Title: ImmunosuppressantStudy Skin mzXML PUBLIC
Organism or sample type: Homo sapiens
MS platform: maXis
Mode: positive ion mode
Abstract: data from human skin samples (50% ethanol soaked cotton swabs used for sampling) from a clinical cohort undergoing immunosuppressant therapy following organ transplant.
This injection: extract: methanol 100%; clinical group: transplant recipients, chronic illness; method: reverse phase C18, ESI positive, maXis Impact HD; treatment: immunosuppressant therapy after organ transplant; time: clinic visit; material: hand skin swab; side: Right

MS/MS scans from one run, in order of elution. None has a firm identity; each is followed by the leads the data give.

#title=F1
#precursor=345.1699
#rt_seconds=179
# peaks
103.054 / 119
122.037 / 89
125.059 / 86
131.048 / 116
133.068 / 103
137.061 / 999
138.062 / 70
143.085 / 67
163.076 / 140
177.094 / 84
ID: The ion is C20H25O5+. This scan alone may not settle the call.

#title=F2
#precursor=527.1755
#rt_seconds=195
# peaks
125.062 / 31
140.048 / 47
153.055 / 105 "C8H9O3+"
154.062 / 64
181.050 / 999 "C9H9O4+"
182.053 / 135
185.082 / 297 "C9H13O4+"
186.086 / 37
199.063 / 59
325.094 / 107
ID: [M+H]+ of C24H30O13; a weak lead is COc1cc(C(=O)OCC2OC(Oc3cc(OC)c(OC)c(OC)c3)C(O)C(O)C2O)cc(OC)c1O or something close to it. Likely class: Tannins.
Candidates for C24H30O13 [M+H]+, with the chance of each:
COc1cc(C(=O)OCC2OC(Oc3cc(OC)c(OC)c(OC)c3)C(O)C(O)C2O)cc(OC)c1O 0.12
COc1cc(OC)c(OC2OC(COC(=O)c3cc(OC)c(O)c(OC)c3)C(O)C(O)C2O)c(OC)c1 (in silico) 0.04
something else 0.84

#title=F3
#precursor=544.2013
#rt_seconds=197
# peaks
140.049 / 48
153.058 / 91
154.064 / 71
155.044 / 51
181.050 / 999 "C9H9O4+"
182.054 / 120
185.080 / 278 "C9H13O4+"
186.082 / 48
199.061 / 77 "C9H11O5+"
325.092 / 120 "C15H17O8+"
ID: [M+NH4]+ of C24H30O13; a weak lead is COc1cc(C(=O)OCC2OC(Oc3cc(OC)c(OC)c(OC)c3)C(O)C(O)C2O)cc(OC)c1O or something close to it. Likely class: Tannins.
Candidates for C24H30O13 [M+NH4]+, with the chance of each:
COc1cc(C(=O)OCC2OC(Oc3cc(OC)c(OC)c(OC)c3)C(O)C(O)C2O)cc(OC)c1O 0.38
something else 0.62

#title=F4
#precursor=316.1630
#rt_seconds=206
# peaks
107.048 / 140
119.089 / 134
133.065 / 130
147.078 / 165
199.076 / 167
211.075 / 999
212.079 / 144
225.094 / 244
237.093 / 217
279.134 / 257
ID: Reads as metal adduct ion.

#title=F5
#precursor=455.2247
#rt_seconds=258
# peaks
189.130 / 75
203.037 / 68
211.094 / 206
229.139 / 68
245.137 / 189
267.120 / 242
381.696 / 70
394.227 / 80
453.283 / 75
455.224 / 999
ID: Best ion formula, uncertain: C21H36NaO9+. This scan alone may not settle the call.

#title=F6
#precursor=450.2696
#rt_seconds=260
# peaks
97.101 / 211 "C7H13+"
107.085 / 140 "C8H11+"
125.097 / 236
171.104 / 123 "C12H13N+•"
189.113 / 567 "C9H17O4+"
227.128 / 999 "C12H19O4+"
228.130 / 201
245.139 / 540 "C12H21O5+"
397.220 / 233
415.230 / 173 "C21H35O8+"
ID: Best ion formula, uncertain: C21H40NO9+.

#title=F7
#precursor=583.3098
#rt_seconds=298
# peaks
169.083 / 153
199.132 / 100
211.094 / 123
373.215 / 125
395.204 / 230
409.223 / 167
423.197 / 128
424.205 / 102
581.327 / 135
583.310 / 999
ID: The ion is C28H48NaO11+. This scan alone may not settle the call.

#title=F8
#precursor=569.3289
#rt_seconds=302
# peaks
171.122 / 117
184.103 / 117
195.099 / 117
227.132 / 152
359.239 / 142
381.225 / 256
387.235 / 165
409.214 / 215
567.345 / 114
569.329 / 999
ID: The ion is C28H50NaO10+. Another ion of the same compound would help confirm this.

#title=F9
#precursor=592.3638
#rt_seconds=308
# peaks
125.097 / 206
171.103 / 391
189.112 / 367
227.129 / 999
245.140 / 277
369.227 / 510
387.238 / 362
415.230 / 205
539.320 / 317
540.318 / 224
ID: Small ions: 125.097 C8H13O+. No confident formula. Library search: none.

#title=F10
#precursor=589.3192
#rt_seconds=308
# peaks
97.103 / 264
125.097 / 393 "C8H13O+"
171.103 / 390
189.113 / 930 "C9H17O4+"
213.110 / 289
227.128 / 999 "C12H19O4+"
369.225 / 361 "C20H33O6+"
387.236 / 676 "C20H35O7+"
415.233 / 614 "C21H35O8+"
557.330 / 377
ID: Best ion formula, uncertain: C29H49O12+.

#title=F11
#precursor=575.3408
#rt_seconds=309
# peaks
97.103 / 405
125.097 / 937 "C8H13O+"
153.092 / 224 "C9H13O2+"
171.102 / 401 "C9H15O3+"
189.113 / 777 "C9H17O4+"
227.129 / 999 "C12H19O4+"
245.137 / 267 "C12H21O5+"
369.226 / 460 "C20H33O6+"
387.237 / 410 "C20H35O7+"
415.233 / 149 "C21H35O8+"
ID: Best ion formula, uncertain: C29H51O11+.

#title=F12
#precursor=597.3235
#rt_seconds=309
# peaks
125.096 / 131 "C8H13O+"
211.093 / 124 "C9H16NaO4+"
227.128 / 67 "C12H19O4+"
311.130 / 84
409.220 / 334
410.227 / 86
437.208 / 200
438.221 / 61 "C21H35NaO8+•"
595.342 / 137
597.325 / 999 "C29H50NaO11+ (precursor)"
ID: Best ion formula, uncertain: C29H50NaO11+.

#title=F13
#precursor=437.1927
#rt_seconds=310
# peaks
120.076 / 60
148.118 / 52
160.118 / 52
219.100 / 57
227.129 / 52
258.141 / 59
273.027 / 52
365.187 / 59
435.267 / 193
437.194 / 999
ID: Best ion formula, uncertain: C24H30NaO6+. This scan alone may not settle the call.

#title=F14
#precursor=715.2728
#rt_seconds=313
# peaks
117.035 / 46
137.061 / 265
145.029 / 547 "C9H5O2+"
145.064 / 54 "C10H9O+"
149.061 / 46 "C9H9O2+"
163.076 / 67 "C10H11O2+"
177.055 / 999 "C10H9O3+"
178.060 / 65
203.107 / 122 "C13H15O2+"
311.122 / 49
ID: Likely formula C40H42O12 ([M+H]+, ion C40H43O12+). Likely class: Dibenzylbutane lignans.
Candidates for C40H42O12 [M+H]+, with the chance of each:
COc1cc(C=CC(=O)OCC(Cc2ccc(O)c(OC)c2)C(COC(=O)C=Cc2ccc(O)c(OC)c2)Cc2ccc(O)c(OC)c2)ccc1O 0.30
COc1ccc(C=CC(=O)OCC(Cc2ccc(O)c(OC)c2)C(COC(=O)C=Cc2ccc(O)c(OC)c2)Cc2ccc(O)c(OC)c2)cc1O 0.05
COc1ccc(CC(COC(=O)C=Cc2ccc(O)c(OC)c2)C(COC(=O)C=Cc2ccc(O)c(OC)c2)Cc2ccc(O)c(OC)c2)cc1O (in silico) 0.03
something else 0.62

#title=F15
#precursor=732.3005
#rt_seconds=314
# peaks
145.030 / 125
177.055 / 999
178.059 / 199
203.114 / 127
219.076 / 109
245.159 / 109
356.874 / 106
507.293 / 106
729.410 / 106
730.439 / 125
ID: Best ion formula, uncertain: C40H46NO12+. This scan alone may not settle the call.

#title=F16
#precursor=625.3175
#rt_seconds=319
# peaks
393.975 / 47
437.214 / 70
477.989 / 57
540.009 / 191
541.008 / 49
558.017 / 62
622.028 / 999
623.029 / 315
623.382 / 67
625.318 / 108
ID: Best ion formula, uncertain: C30H50NaO12+. Another ion of the same compound would help confirm this. Much of the strong signal is not assigned to this ion.

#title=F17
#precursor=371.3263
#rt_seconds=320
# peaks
109.104 / 48
253.218 / 122
254.248 / 73 "C16H32NO+"
263.833 / 39
267.859 / 37
268.263 / 999 "C17H34NO+"
269.267 / 274
270.273 / 53
368.428 / 44
369.428 / 94
ID: The ion is C21H43N2O3+. This scan alone may not settle the call.

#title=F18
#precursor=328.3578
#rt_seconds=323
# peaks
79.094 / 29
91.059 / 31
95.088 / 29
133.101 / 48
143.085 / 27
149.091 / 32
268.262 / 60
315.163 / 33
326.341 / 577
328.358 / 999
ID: Best ion formula, uncertain: C21H46NO+.

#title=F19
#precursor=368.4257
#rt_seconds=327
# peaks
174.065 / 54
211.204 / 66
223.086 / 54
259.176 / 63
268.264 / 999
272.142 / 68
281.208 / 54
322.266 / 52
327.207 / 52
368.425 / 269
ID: Best ion formula, uncertain: C25H54N+. This scan alone may not settle the call. Much of the strong signal is not assigned to this ion.

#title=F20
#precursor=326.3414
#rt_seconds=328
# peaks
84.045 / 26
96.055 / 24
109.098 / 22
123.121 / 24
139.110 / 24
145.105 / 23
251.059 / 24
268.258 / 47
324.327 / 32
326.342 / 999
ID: Best ion formula, uncertain: C21H44NO+. This scan alone may not settle the call.

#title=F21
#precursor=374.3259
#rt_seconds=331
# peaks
79.057 / 45
123.117 / 59 "C9H15+"
137.130 / 45
181.049 / 45
236.215 / 48
255.232 / 999 "C16H31O2+"
256.237 / 160
268.260 / 69
269.267 / 138
323.244 / 53
ID: [M]+ of C21H44NO4; a weak lead is bis(2-hydroxyethyl)-methyl-(2-tetradecanoyloxyethyl)azanium, CCCCCCCCCCCCCC(=O)OCC[N+](C)(CCO)CCO or something close to it.
Candidates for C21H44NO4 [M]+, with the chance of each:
bis(2-hydroxyethyl)-methyl-(2-tetradecanoyloxyethyl)azanium, CCCCCCCCCCCCCC(=O)OCC[N+](C)(CCO)CCO 0.51
something else 0.49

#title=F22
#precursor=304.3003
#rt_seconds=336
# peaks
91.056 / 805
92.059 / 67
212.238 / 999 "C14H30N+"
213.241 / 184
304.300 / 581 "C21H38N+ (precursor)"
ID: [M]+ of C21H38N; probably Benzododecinium, CCCCCCCCCCCC[N+](C)(C)Cc1ccccc1 or a near isomer. Likely class: Benzene and substituted derivatives. This scan alone may not settle the call.
Candidates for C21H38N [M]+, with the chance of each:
Benzododecinium, CCCCCCCCCCCC[N+](C)(C)Cc1ccccc1 0.88
something else 0.12

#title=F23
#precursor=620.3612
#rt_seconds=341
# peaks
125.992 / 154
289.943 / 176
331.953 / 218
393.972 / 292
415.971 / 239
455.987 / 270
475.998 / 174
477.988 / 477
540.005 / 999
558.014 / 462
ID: The ion is C30H54NO12+. This scan alone may not settle the call. Much of the strong signal is not assigned to this ion.

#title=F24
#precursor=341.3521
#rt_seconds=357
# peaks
85.102 / 117 "C6H13+"
95.090 / 73
107.084 / 80
121.090 / 75
123.108 / 78
255.215 / 90
282.281 / 306 "C18H36NO+"
296.234 / 95
296.294 / 999 "C19H38NO+"
297.298 / 112
ID: Likely formula C21H44N2O ([M+H]+, ion C21H45N2O+). Likely class: Fatty Acyls. This scan alone may not settle the call.
Candidates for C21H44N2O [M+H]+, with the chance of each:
N-[3-(dimethylamino)propyl]hexadecanamide, CCCCCCCCCCCCCCCC(=O)NCCCN(C)C 0.40
N-[2-(dimethylamino)ethyl]heptadecanamide, CCCCCCCCCCCCCCCCC(=O)NCCN(C)C 0.05
something else 0.55

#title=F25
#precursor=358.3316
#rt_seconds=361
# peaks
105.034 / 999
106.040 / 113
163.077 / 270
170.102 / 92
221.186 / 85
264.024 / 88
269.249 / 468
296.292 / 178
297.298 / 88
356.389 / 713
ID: Best ion formula, uncertain: C21H44NO3+.

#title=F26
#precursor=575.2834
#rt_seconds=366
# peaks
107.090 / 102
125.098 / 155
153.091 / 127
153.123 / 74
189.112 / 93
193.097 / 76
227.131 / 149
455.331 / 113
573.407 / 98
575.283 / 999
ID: Best ion formula, uncertain: C29H44NaO10+. This scan alone may not settle the call.

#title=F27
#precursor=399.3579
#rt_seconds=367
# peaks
283.264 / 999 "C18H35O2+"
284.266 / 48
296.295 / 486 "C19H38NO+"
297.297 / 110
ID: [M+H]+ of C23H46N2O3; probably pendecamaine, CCCCCCCCCCCCCCCC(=O)NCCC[N+](C)(C)CC(=O)[O-] or a near isomer. Likely class: Carboxylic acids and derivatives.
Candidates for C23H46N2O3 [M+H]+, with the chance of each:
pendecamaine, CCCCCCCCCCCCCCCC(=O)NCCC[N+](C)(C)CC(=O)[O-] 0.81
something else 0.19

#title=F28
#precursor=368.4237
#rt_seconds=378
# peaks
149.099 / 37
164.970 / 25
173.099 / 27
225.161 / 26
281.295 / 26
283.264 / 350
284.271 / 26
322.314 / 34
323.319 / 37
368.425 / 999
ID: No confident formula. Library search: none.

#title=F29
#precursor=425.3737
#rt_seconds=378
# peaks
95.087 / 55
121.106 / 38
123.117 / 38
135.120 / 36
147.116 / 37
309.279 / 999 "C20H37O2+"
310.281 / 60
322.266 / 32
322.310 / 444 "C21H40NO+"
323.315 / 154
ID: [M+H]+ of C25H48N2O3; a weak lead is CCCCCCCCC=CCCCCCCCC(=O)NCCC[N+](C)(C)CC(=O)[O-] or something close to it.
Candidates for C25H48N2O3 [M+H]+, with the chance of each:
CCCCCCCCC=CCCCCCCCC(=O)NCCC[N+](C)(C)CC(=O)[O-] 0.54
something else 0.46

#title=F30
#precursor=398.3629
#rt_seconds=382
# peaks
95.086 / 49 "C7H11+"
123.116 / 34
135.118 / 54
283.263 / 307 "C18H35O2+"
296.294 / 84 "C19H38NO+"
309.235 / 80
309.278 / 999 "C20H37O2+"
310.283 / 209
311.283 / 42
398.357 / 57
ID: Best ion formula, uncertain: C24H48NO3+.

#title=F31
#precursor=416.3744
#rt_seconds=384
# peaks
97.095 / 85
226.130 / 79
281.947 / 77
283.212 / 75
283.265 / 182
284.264 / 81
295.266 / 164
297.280 / 999 "C19H37O2+"
298.283 / 213
416.373 / 120 "C24H50NO4+ (precursor)"
ID: Best ion formula, uncertain: C24H50NO4+. This scan alone may not settle the call.

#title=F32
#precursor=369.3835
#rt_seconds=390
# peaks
95.086 / 35
283.263 / 799
284.265 / 33
324.325 / 999 "C21H42NO+"
325.329 / 151
327.075 / 40
369.383 / 108 "C23H49N2O+ (precursor)"
ID: [M+H]+ of C23H48N2O; probably Stearamidopropyl dimethylamine, CCCCCCCCCCCCCCCCCC(=O)NCCCN(C)C or a near isomer. Likely class: Fatty Acyls. This scan alone may not settle the call.
Candidates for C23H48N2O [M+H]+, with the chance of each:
Stearamidopropyl dimethylamine, CCCCCCCCCCCCCCCCCC(=O)NCCCN(C)C 0.73
N-[3-(dimethylamino)propyl]-16-methylheptadecanamide, CC(C)CCCCCCCCCCCCCCC(=O)NCCCN(C)C 0.03
something else 0.24

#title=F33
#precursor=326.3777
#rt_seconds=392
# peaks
95.089 / 22
121.101 / 24
125.071 / 28
184.208 / 62
186.105 / 25
186.222 / 404 "C12H28N+"
187.226 / 60
240.127 / 24
324.375 / 24
326.378 / 999
ID: [M]+ of C22H48N; probably Didecyl-dimethylammonium, CCCCCCCCCC[N+](C)(C)CCCCCCCCCC or a near isomer. Likely class: Organonitrogen compounds.
Candidates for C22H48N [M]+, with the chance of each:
Didecyl-dimethylammonium, CCCCCCCCCC[N+](C)(C)CCCCCCCCCC 0.33
something else 0.67

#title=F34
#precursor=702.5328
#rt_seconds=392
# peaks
89.061 / 167
103.041 / 70
107.085 / 70 "C8H11+"
133.086 / 391 "C6H13O3+"
177.113 / 158 "C8H17O4+"
221.140 / 92
283.174 / 86 "C12H27O7+"
283.212 / 80
283.262 / 999 "C18H35O2+"
284.265 / 210
ID: Likely formula C35H72O12 ([M+NH4]+, ion C35H76NO12+). Likely class: Organooxygen compounds. This scan alone may not settle the call.
Candidates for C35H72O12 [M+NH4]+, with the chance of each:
CCCCCCCCCCCCCOCCOCCOCCOCCOCCOCCOCCOCCOCCOCCOCCO 0.31
CC(C)CCCCCCCCCCOCCOCCOCCOCCOCCOCCOCCOCCOCCOCCOCCO 0.06
something else 0.63
